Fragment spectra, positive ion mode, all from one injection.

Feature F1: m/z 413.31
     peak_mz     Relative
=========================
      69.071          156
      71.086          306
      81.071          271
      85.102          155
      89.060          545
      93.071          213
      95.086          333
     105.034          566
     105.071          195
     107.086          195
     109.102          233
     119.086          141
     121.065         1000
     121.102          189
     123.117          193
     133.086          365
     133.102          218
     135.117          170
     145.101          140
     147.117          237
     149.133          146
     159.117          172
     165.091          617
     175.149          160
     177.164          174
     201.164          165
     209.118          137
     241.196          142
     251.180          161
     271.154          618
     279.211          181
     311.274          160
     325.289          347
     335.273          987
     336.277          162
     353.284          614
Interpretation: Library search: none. No formula scored well. By mass alone: 165.091 C10H13O2+, 159.117 C12H15+, 149.133 C11H17+, 147.117 C11H15+, 145.101 C11H13+, 135.117 C10H15+, 133.102 C10H13+, 133.086 C6H13O3+, 123.117 C9H15+, 121.102 C9H13+, 121.065 C8H9O+, 119.086 C9H11+, 109.102 C8H13+, 107.086 C8H11+, 105.071 C8H9+, 95.086 C7H11+, 93.071 C7H9+. Possible markers: 133.086 (polyethylene glycol unit). RT = 2941 s

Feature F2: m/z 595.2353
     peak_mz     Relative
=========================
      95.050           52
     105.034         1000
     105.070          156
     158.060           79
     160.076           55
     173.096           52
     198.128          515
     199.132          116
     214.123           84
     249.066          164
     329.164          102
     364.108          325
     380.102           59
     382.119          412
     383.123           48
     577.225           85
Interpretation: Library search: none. No formula scored well. By mass alone: 105.070 C8H9+, 95.050 C6H7O+. RT = 2941 s

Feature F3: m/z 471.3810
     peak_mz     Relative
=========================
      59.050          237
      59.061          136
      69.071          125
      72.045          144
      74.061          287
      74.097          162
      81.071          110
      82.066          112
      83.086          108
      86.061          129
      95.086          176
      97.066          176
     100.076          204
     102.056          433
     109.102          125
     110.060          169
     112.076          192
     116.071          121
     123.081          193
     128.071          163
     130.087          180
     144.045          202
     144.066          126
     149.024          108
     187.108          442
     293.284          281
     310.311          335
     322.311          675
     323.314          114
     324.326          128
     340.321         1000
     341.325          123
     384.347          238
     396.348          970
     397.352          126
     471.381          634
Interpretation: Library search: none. No formula scored well. By mass alone: 144.066 C6H10NO3+, 130.087 C6H12NO2+, 128.071 C6H10NO2+, 123.081 C8H11O+, 116.071 C5H10NO2+, 112.076 C6H10NO+, 110.060 C6H8NO+, 109.102 C8H13+, 102.056 C4H8NO2+, 100.076 C5H10NO+, 95.086 C7H11+. RT = 2943 s

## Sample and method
Sample origin: Aspergillus terreus
Acquired on: Q Exactive
Study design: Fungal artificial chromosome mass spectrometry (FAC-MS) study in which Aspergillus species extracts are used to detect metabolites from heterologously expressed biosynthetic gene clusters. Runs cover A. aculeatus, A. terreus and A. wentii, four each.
Project: FAC-MS A terreus
